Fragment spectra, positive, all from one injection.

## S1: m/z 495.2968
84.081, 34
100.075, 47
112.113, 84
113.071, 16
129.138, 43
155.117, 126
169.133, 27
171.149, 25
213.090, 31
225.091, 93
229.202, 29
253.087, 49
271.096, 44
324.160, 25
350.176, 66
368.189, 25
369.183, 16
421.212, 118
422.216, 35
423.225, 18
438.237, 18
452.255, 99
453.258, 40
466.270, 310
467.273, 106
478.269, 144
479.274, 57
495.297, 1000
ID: Likely formula C28H38N4O4 ([M+H]+, ion C28H39N4O4+). Class: Macrolactams. tR 183 s.
Peaks: 84.081 C5H10N+ | 100.075 C5H10NO+ | 112.113 C7H14N+ | 113.071 C5H9N2O+ | 129.138 C7H17N2+ | 155.117 C8H15N2O+ | 169.133 C9H17N2O+ | 171.149 C9H19N2O+ | 213.090 C14H13O2+ | 225.091 C15H13O2+ | 229.202 C11H25N4O+ | 253.087 C16H13O3+ | 271.096 C16H15O4+ | 324.160 C20H22NO3+ (C8H17N3O lost) | 350.176 C22H24NO3+ (C6H15N3O lost) | 421.212 C25H29N2O4+ (C3H10N2 lost) | 423.225 C25H31N2O4+ (C3H8N2 lost) | 438.237 C25H32N3O4+ (C3H7N lost) | 452.255 C26H34N3O4+ (C2H5N lost) | 466.270 C27H36N3O4+ (CH3N lost) | 478.269 C28H36N3O4+ (NH3 lost) | 495.297 C28H39N4O4+ (precursor)
Chance of each structure for C28H38N4O4 [M+H]+: 0.17 O=C1CC2NCCCNCCCCN(CCCN1)C(=O)CCc1ccc(O)c(c1)Oc1ccc2cc1 (in silico) | 0.83 none of these

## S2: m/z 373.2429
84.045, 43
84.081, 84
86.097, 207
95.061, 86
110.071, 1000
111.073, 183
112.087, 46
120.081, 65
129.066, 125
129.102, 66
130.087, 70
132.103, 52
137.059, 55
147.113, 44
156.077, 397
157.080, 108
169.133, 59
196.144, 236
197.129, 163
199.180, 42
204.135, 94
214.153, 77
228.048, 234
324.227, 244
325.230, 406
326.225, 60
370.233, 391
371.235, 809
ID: Tentative composition C17H33N4O5+. This scan alone may not settle the call. tR 184 s.

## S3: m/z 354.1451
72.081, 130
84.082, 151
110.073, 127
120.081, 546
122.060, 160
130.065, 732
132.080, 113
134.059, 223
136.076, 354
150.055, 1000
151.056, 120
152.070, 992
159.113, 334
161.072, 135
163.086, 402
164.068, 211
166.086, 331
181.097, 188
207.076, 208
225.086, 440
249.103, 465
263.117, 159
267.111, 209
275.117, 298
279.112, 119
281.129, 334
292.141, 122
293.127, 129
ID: Tentative composition C19H20N3O4+. tR 183 s.
Peaks: 72.081 C4H10N+ | 120.081 C8H10N+ | 122.060 C7H8NO+ | 130.065 C9H8N+ | 132.080 C9H10N+ | 136.076 C8H10NO+ | 150.055 C8H8NO2+ | 152.070 C8H10NO2+ | 163.086 C9H11N2O+ (C10H9NO3 lost) | 166.086 C9H12NO2+ (C10H8N2O2 lost) | 181.097 C9H13N2O2+ (C10H7NO2 lost) | 207.076 C10H11N2O3+ (C9H9NO lost) | 225.086 C10H13N2O4+ (C9H7N lost) | 249.103 C16H13N2O+ (C3H7NO3 lost) | 263.117 C17H15N2O+ (C2H5NO3 lost) | 267.111 C16H15N2O2+ (C3H5NO2 lost) | 275.117 C18H15N2O+ (CH5NO3 lost) | 279.112 C17H15N2O2+ (C2H5NO2 lost) | 281.129 C17H17N2O2+ (C2H3NO2 lost) | 293.127 C18H17N2O2+ (CH3NO2 lost)
Chance of each structure for C19H19N3O4 [M+H]+: 0.50 Cc1ncc(CO)c(C2NC(C(=O)O)Cc3c2[nH]c2ccccc32)c1O | 0.50 none of these

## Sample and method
Source: Mus musculus
Mass spectrometer: maXis
Preparation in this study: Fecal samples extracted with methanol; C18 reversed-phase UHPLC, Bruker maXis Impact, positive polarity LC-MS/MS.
Study design: Fecal metabolomics of mice to study how APE1 protects the digestive tract from DNA damage initiated by bacterial infection. Mouse groups (wild type, heterozygous, and other genotypes) were sampled at several weeks.
Material: feces
Extract: methanol
Method: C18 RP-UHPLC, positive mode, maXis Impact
Project: SEED Mouse Fecal
